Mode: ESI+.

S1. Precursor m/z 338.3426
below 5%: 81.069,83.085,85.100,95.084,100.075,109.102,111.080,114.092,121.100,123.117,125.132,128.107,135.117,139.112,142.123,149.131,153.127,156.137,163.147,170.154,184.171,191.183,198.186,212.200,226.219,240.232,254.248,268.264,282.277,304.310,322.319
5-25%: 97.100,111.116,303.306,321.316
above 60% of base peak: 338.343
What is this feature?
Tentatively the lipid FA 22:1 amide (C22H43NO, [M+H]+). RT 5.9 min.
Peak formulas, by exact mass: 338.343: C22H44NO+ (precursor) | 321.316: C22H41O+ loss of NH3 | 303.306: C22H39+ loss of H2O + NH3 | 268.264: C17H34NO+ loss of C5H10 | 254.248: C16H32NO+ loss of C6H12 | 240.232: C15H30NO+ loss of C7H14 | 198.186: C12H24NO+ | 184.171: C11H22NO+ | 170.154: C10H20NO+ | 163.147: C12H19+ | 153.127: C10H17O+ | 142.123: C8H16NO+ | 139.112: C9H15O+ | 135.117: C10H15+ | 128.107: C7H14NO+ | 125.132: C9H17+ | 123.117: C9H15+ | 114.092: C6H12NO+ | 111.116: C8H15+ | 111.080: C7H11O+ | 109.102: C8H13+ | 100.075: C5H10NO+ | 97.100: C7H13+ | 83.085: C6H11+ | 81.069: C6H9+

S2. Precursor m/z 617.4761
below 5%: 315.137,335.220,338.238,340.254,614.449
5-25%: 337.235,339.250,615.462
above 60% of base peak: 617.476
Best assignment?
Likely formula C36H66O6 ([M+Na]+, ion C36H66NaO6+). RT 5.7 min.
Peak formulas, by exact mass: 617.476: C36H66NaO6+ (precursor) | 339.250: C18H36NaO4+ | 335.220: C18H32NaO4+

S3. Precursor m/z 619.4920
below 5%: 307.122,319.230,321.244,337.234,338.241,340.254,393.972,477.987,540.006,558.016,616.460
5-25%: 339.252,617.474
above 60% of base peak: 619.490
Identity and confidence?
Best ion formula, uncertain: C36H68NaO6+. Another ion of the same compound would help confirm this. RT 5.9 min.

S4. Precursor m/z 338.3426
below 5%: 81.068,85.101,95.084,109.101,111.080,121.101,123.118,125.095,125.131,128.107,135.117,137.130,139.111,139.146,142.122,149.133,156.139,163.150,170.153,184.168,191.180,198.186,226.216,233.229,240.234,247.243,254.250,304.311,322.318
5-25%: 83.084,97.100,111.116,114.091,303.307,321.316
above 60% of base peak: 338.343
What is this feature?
Likely the lipid FA 22:1 amide (C22H43NO, [M+H]+). RT 5.9 min.
Peak formulas, by exact mass: 338.343: C22H44NO+ (precursor) | 321.316: C22H41O+ loss of NH3 | 226.216: C14H28NO+ | 198.186: C12H24NO+ | 170.153: C10H20NO+ | 156.139: C9H18NO+ | 149.133: C11H17+ | 142.122: C8H16NO+ | 139.111: C9H15O+ | 135.117: C10H15+ | 128.107: C7H14NO+ | 125.095: C8H13O+ | 121.101: C9H13+ | 114.091: C6H12NO+ | 111.116: C8H15+ | 111.080: C7H11O+ | 109.101: C8H13+ | 85.101: C6H13+

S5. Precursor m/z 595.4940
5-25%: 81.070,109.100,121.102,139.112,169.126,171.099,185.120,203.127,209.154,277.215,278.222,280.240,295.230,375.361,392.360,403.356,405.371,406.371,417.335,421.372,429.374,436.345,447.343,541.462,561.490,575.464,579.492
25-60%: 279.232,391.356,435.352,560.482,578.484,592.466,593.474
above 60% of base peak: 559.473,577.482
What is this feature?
Likely formula C36H66O6 ([M+H]+, ion C36H67O6+). RT 5.8 min.
Peak formulas, by exact mass: 577.482: C36H65O5+ loss of H2O | 560.482: C36H64O4+• | 559.473: C36H63O4+ loss of 2 H2O | 541.462: C36H61O3+ loss of 3 H2O | 405.371: C27H49O2+ | 403.356: C27H47O2+ | 391.356: C26H47O2+ | 375.361: C26H47O+ | 279.232: C18H31O2+ | 277.215: C18H29O2+ | 209.154: C13H21O2+ | 139.112: C9H15O+ | 121.102: C9H13+ | 109.100: C8H13+ | 81.070: C6H9+

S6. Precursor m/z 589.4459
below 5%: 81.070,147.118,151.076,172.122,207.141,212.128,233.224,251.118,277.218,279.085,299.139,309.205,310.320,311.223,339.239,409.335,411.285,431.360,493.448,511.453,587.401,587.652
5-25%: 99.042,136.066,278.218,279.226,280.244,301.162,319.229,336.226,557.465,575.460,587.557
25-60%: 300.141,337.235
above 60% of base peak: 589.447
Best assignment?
Best ion formula, uncertain: C34H62NaO6+. Another ion of the same compound would help confirm this. RT 6.0 min.

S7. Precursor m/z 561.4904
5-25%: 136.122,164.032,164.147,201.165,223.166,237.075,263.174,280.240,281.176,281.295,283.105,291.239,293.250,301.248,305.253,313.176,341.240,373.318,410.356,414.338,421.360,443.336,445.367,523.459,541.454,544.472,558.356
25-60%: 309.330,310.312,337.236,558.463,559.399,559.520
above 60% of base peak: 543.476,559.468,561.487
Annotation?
Best ion formula, uncertain: C36H65O4+. This scan alone may not settle the call. RT 5.8 min.

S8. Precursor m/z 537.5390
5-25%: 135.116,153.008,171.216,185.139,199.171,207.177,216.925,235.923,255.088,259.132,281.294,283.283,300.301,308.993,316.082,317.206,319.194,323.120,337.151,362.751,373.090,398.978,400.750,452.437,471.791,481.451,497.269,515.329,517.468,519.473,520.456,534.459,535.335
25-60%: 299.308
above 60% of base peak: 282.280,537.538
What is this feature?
Tentatively N-[2-(hexadecanoylamino)ethyl]hexadecanamide, CCCCCCCCCCCCCCCC(=O)NCCNC(=O)CCCCCCCCCCCCCCC or a related isomer (C34H68N2O2, [M+H]+). Likely class: Fatty Acyls. This scan alone may not settle the call. RT 6.0 min.
Peak formulas, by exact mass: 537.538: C34H69N2O2+ (precursor) | 282.280: C18H36NO+ | 281.294: C18H37N2+ | 135.116: C10H15+
Possible structures for C34H68N2O2 [M+H]+ (probability): N-[2-(hexadecanoylamino)ethyl]hexadecanamide, CCCCCCCCCCCCCCCC(=O)NCCNC(=O)CCCCCCCCCCCCCCC (0.63) | other (0.37)

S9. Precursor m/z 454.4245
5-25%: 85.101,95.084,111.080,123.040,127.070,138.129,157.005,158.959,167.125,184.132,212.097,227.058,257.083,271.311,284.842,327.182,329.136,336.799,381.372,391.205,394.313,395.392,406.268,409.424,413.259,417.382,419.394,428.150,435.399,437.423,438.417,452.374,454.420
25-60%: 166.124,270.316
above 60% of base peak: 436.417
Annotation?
Composition C28H56NO3+; not identified further. This scan alone may not settle the call. RT 5.9 min.

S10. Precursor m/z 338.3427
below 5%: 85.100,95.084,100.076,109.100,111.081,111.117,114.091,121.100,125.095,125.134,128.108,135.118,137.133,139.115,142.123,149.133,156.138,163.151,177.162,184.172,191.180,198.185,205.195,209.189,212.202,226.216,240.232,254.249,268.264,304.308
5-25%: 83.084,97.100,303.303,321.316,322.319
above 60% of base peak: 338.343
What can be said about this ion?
Tentatively the lipid FA 22:1 amide (C22H43NO, [M+H]+). RT 5.9 min.
Peak formulas, by exact mass: 338.343: C22H44NO+ (precursor) | 321.316: C22H41O+ loss of NH3 | 303.303: C22H39+ loss of H2O + NH3 | 268.264: C17H34NO+ loss of C5H10 | 254.249: C16H32NO+ loss of C6H12 | 240.232: C15H30NO+ loss of C7H14 | 226.216: C14H28NO+ | 212.202: C13H26NO+ | 209.189: C14H25O+ | 198.185: C12H24NO+ | 156.138: C9H18NO+ | 149.133: C11H17+ | 142.123: C8H16NO+ | 137.133: C10H17+ | 128.108: C7H14NO+ | 125.095: C8H13O+ | 114.091: C6H12NO+ | 111.117: C8H15+ | 111.081: C7H11O+ | 100.076: C5H10NO+

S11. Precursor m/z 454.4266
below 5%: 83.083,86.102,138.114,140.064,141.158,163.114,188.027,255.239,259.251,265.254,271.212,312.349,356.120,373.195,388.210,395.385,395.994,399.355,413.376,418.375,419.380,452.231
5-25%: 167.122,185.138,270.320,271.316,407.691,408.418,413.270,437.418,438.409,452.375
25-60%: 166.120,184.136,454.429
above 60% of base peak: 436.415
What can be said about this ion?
Composition C28H56NO3+; not identified further. RT 5.9 min.

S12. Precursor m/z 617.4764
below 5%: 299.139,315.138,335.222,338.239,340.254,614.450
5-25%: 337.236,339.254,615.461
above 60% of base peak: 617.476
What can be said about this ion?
Likely formula C36H66O6 ([M+Na]+, ion C36H66NaO6+). RT 5.8 min.
Peak formulas, by exact mass: 617.476: C36H66NaO6+ (precursor) | 339.254: C20H35O4+ | 335.222: C20H31O4+

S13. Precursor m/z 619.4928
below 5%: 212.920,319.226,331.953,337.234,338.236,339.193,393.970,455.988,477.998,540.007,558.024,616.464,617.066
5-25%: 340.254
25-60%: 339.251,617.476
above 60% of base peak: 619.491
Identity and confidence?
Best ion formula, uncertain: C36H68NaO6+. Another ion of the same compound would help confirm this. RT 5.9 min.

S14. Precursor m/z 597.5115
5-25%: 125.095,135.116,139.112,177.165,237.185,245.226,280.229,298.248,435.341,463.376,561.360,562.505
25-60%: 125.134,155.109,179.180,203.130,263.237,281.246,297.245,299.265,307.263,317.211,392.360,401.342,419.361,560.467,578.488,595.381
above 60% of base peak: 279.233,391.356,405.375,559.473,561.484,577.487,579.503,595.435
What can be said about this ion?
Best ion formula, uncertain: C36H69O6+. This scan alone may not settle the call. RT 5.9 min.

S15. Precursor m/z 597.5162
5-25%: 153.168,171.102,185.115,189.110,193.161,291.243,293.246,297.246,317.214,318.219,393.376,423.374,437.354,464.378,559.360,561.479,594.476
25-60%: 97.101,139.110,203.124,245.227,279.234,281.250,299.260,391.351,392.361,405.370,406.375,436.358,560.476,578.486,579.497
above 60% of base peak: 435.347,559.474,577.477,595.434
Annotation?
Fragments with one fitting formula: 171.102 C9H15O3+, 97.101 C7H13+. No formula scored well. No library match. RT 5.8 min.

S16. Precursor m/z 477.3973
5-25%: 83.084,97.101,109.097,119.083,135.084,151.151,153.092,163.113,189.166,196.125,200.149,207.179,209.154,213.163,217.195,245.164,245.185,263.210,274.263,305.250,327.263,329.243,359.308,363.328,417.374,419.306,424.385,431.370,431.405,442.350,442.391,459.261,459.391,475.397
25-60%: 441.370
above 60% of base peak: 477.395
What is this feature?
Best ion formula, uncertain: C30H53O4+. This scan alone may not settle the call. RT 5.8 min.

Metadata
Organism or sample type: Homo sapiens
Acquired on: maXis
Preparation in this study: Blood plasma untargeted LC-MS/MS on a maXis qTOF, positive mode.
Sample metadata: method: LC-MS/MS positive mode maXis; treatment: probe drugs (omeprazole, dextromethorphan, caffeine, midazolam); clinical group: after antibiotics; material: blood plasma; time: 360 min after dosing
Study: INN - Drug Metabolism Blood
Repository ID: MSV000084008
